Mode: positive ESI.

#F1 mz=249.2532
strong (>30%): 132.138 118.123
By mass alone: 132.138 C7H18NO+, 118.123 C6H16NO+. No formula scored well. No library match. RT 28.4 min.

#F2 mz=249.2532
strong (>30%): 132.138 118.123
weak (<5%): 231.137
By mass alone: 132.138 C7H18NO+, 118.123 C6H16NO+. No formula scored well. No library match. RT 29.3 min.

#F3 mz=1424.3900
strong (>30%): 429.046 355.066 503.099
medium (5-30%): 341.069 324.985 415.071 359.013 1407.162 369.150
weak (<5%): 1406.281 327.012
Likely siloxane background ion. This scan alone may not settle the call. (p = 0.93). RT 26.7 min.

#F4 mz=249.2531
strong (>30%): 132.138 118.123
By mass alone: 132.138 C7H18NO+, 118.123 C6H16NO+. No formula scored well. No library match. RT 27.7 min.

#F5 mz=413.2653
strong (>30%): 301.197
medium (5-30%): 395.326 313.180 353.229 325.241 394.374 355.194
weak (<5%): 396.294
Ion formula probably C24H38NaO4+. This scan alone may not settle the call. RT 28.8 min.

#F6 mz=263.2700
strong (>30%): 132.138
Ion formula probably C14H35N2O2+. (p = 0.74). RT 26.5 min.
Assigned peaks: 132.138 C7H18NO+ (loss of C7H17NO)

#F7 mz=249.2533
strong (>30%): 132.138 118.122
By mass alone: 132.138 C7H18NO+, 118.122 C6H16NO+. No formula scored well. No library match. RT 28.8 min.

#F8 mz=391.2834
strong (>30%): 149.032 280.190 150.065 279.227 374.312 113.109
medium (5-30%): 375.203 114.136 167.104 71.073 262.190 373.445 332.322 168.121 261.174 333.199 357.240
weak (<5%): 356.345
Ion formula probably C24H39O4+. This scan alone may not settle the call. Some main peaks are unassigned, so the spectrum may be mixed. RT 27.1 min.

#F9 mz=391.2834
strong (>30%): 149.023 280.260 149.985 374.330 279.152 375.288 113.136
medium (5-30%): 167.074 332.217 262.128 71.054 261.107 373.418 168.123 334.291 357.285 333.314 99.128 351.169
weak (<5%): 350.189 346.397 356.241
Ion C24H39O4+, likely [M+H]+ of C24H38O4; structure open. RT 28.8 min.

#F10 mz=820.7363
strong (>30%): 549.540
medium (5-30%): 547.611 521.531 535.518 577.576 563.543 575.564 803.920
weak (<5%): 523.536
The ion is C51H98NO6+. This scan alone may not settle the call. RT 27.4 min.

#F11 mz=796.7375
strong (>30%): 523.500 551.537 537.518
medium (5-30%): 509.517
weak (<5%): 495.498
Ion formula probably C49H98NO6+. This scan alone may not settle the call. RT 27.7 min.

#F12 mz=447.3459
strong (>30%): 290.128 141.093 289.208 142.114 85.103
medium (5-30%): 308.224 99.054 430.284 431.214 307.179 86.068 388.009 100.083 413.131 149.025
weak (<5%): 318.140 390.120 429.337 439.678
Ion formula probably C28H47O4+. This scan alone may not settle the call. Some main peaks are unassigned, so the spectrum may be mixed. RT 26.6 min.

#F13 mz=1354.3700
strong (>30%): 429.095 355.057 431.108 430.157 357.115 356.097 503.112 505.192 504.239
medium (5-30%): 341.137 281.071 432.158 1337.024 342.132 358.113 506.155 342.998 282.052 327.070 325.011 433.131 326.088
Likely siloxane background ion. This scan alone may not settle the call. (p = 0.93). RT 26.5 min.

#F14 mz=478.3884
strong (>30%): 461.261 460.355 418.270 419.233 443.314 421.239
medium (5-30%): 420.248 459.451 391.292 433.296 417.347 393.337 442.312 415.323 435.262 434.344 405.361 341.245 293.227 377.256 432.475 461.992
Ion formula probably C29H52NO4+. This scan alone may not settle the call. RT 28.3 min.

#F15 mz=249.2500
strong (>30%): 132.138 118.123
No formula scored well. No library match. RT 28.2 min.

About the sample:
Acquired on: LTQ Velos ETD
Study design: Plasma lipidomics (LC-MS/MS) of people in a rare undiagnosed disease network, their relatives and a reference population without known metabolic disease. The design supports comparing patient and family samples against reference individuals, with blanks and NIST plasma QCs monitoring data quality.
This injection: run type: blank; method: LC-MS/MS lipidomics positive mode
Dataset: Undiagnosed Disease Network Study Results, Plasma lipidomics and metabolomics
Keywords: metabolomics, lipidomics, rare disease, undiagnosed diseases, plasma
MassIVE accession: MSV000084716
